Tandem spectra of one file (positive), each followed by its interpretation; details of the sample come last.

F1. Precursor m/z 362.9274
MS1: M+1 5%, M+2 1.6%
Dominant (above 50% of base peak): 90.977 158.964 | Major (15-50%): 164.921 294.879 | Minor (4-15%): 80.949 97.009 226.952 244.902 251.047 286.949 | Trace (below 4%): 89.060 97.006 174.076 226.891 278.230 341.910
Reads as inorganic or metal-containing ion. Confidence 0.80. Retention 0.0 min. CE 27.5.

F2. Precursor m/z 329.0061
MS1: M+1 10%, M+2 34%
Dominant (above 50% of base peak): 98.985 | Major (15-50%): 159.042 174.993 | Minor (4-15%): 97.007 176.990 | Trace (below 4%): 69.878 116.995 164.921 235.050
Ion formula probably C9H19Cl3O4P+. What was isolated is the M+2 isotope of that ion. Retention 0.0 min. CE 27.5.

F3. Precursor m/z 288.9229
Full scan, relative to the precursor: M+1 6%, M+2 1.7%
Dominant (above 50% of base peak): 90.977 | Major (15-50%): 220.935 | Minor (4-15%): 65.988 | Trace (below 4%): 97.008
Reads as inorganic or metal-containing ion. A better scan would help confirm this. Confidence 0.78. Retention 0.0 min. CE 27.5.

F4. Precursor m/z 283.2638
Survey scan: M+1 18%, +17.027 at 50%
Dominant (above 50% of base peak): 95.086 [C7H11+] 283.264 [precursor] | Major (15-50%): 57.071 [C4H9+] 81.071 [C6H9+] 83.086 [C6H11+] 89.060 97.006 97.102 [C7H13+] 109.102 [C8H13+] 164.921 | Minor (4-15%): 55.055 [C4H7+] 67.055 [C5H7+] 67.094 69.071 [C5H9+] 71.050 [C4H7O+] 71.086 [C5H11+] 93.071 [C7H9+] 113.097 [C7H13O+] 121.102 [C9H13+] 123.117 [C9H15+] 133.086 135.117 [C10H15+] 147.999 149.118 149.133 [C11H17+] 151.148 [C11H19+] 163.148 176.972
Likely formula C18H34O2 ([M+H]+, ion C18H35O2+). Confidence 0.76. Retention 0.1 min. CE 27.5.

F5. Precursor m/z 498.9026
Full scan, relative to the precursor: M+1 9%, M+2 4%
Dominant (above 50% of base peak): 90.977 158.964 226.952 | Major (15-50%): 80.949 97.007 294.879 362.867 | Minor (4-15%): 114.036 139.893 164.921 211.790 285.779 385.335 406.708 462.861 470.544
Reads as inorganic or metal-containing ion. Confidence 0.80. Retention 0.1 min. CE 27.5.

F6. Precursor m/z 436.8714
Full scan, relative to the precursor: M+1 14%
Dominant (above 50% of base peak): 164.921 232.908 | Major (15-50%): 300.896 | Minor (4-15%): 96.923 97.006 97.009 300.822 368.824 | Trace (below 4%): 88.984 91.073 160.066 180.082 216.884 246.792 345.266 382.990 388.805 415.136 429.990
Reads as inorganic or metal-containing ion. Confidence 0.80. Retention 0.1 min. CE 27.5.

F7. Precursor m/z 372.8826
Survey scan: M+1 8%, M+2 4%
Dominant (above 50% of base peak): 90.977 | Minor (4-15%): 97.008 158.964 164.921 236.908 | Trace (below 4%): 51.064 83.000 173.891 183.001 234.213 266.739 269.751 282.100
Reads as inorganic or metal-containing ion. Confidence 0.80. Retention 0.1 min. CE 27.5.

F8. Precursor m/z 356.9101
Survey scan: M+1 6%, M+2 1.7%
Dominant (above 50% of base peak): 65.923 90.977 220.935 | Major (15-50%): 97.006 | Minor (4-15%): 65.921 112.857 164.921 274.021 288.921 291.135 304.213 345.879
Reads as inorganic or metal-containing ion. Confidence 0.80. Retention 0.1 min. CE 27.5.

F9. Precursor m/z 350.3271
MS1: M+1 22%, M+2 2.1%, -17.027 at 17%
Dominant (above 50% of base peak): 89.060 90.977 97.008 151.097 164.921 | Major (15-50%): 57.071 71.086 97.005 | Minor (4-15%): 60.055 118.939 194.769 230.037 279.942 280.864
Tentatively 2-[2-(2-tridecoxyethoxy)ethoxy]ethanol, CCCCCCCCCCCCCOCCOCCOCCO or a related isomer (C19H40O4, [M+NH4]+). Some main peaks are unassigned, so the spectrum may be mixed. Retention 0.1 min. CE 27.5.

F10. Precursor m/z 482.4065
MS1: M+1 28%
Dominant (above 50% of base peak): 89.060 133.086 | Major (15-50%): 97.008 107.071 [C4H11O3+] 164.921 177.112 220.934 283.176 [C12H27O7+] 410.082 | Minor (4-15%): 54.994 61.066 [C3H9O+] 66.059 67.039 80.948 89.114 90.977 97.005 122.865 191.240 229.907 229.934 246.203 278.892 288.923 302.051 306.852
Likely formula C25H52O7 ([M+NH4]+, ion C25H56NO7+). A better scan would help confirm this. Confidence 0.91. Retention 0.1 min. CE 27.5.
Ranked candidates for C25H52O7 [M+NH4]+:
CCCCCCCCCCCCCOCCOCCOCCOCCOCCOCCO: 0.21
CCCCCCCCCCCC(C)OCCOCCOCCOCCOCCOCCO (in silico): 0.05
none of these: 0.74

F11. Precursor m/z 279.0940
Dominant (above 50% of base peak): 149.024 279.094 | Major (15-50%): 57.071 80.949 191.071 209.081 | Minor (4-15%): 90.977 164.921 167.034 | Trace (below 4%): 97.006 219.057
Ion formula probably C18H16OP+. Some main peaks are unassigned, so the spectrum may be mixed. The spectrum may be mixed. Retention 0.1 min. CE 27.5.

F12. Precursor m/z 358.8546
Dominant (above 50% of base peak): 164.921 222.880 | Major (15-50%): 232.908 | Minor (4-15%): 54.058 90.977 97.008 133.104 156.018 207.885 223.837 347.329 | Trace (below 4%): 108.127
Reads as inorganic or metal-containing ion. Confidence 0.80. The spectrum may be mixed. Retention 0.1 min. CE 27.5.

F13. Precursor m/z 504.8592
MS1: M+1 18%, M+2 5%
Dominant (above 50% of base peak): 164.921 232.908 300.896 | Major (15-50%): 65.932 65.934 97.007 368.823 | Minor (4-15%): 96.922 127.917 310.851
Reads as inorganic or metal-containing ion. Confidence 0.80. Retention 0.1 min. CE 27.5.

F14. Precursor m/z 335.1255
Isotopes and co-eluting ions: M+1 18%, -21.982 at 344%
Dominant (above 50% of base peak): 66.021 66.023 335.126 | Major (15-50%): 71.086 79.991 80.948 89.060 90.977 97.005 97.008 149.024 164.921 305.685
Ion formula C19H20NaO4+; adduct and structure open. Another ion of the same compound would help confirm this. Some main peaks are unassigned, so the spectrum may be mixed. Retention 0.2 min. CE 27.5.

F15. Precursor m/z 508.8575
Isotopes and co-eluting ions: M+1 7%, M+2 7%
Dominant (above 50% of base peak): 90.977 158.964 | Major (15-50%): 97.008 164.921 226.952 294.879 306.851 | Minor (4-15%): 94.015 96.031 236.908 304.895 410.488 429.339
Reads as inorganic or metal-containing ion. Confidence 0.80. Retention 0.2 min. CE 27.5.

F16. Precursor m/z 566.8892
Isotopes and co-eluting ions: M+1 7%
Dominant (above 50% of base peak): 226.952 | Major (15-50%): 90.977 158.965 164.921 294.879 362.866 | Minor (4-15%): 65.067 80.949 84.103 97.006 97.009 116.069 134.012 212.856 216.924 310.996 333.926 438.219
Reads as inorganic or metal-containing ion. Confidence 0.80. Retention 0.2 min. CE 27.5.

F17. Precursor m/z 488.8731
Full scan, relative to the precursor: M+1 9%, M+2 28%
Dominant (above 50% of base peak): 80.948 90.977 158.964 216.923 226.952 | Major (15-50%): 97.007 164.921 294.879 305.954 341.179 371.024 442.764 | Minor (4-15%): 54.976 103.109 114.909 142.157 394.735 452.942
Reads as inorganic or metal-containing ion. Confidence 0.80. Retention 0.2 min. CE 27.5.

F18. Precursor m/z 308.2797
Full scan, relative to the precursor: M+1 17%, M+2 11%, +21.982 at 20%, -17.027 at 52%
Dominant (above 50% of base peak): 89.060 151.097 [C6H15O4+] 164.921 | Major (15-50%): 71.086 [C5H11+] 85.102 [C6H13+] 97.005 97.009 133.086 166.917 | Minor (4-15%): 57.071 [C4H9+] 60.084 101.060 [C5H9O2+] 106.137 149.117 [C7H17O3+] 177.199 208.831 248.202 258.961 261.002
Likely formula C16H34O4 ([M+NH4]+, ion C16H38NO4+). Class: Organooxygen compounds. Confidence 0.84. Retention 0.2 min. CE 27.5.
Ranked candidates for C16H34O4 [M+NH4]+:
2-[2-(2-decoxyethoxy)ethoxy]ethanol, CCCCCCCCCCOCCOCCOCCO: 0.21
2-[2-(2-decan-2-yloxyethoxy)ethoxy]ethanol, CCCCCCCCC(C)OCCOCCOCCO: 0.16
2-[2-[2-(3-methylnonoxy)ethoxy]ethoxy]ethanol, CCCCCCC(C)CCOCCOCCOCCO: 0.03
2-[2-(2-decan-3-yloxyethoxy)ethoxy]ethanol, CCCCCCCC(CC)OCCOCCOCCO: 0.03
none of these: 0.57

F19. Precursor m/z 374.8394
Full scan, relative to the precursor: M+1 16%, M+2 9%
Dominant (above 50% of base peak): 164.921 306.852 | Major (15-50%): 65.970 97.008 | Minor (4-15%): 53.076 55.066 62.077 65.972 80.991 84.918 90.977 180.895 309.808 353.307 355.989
Reads as inorganic or metal-containing ion. Confidence 0.80. Retention 0.2 min. CE 27.5.

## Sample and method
Organism or sample type: Homo sapiens
MS platform: Thermo Q Exactive Orbitrap
Treatment: adipogenic differentiation cocktail
Method: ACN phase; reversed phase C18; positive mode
Strain: TERT-hWA
Time: day 6
Material: Adipocyte spheroids
Extract: ACN phase
Dataset: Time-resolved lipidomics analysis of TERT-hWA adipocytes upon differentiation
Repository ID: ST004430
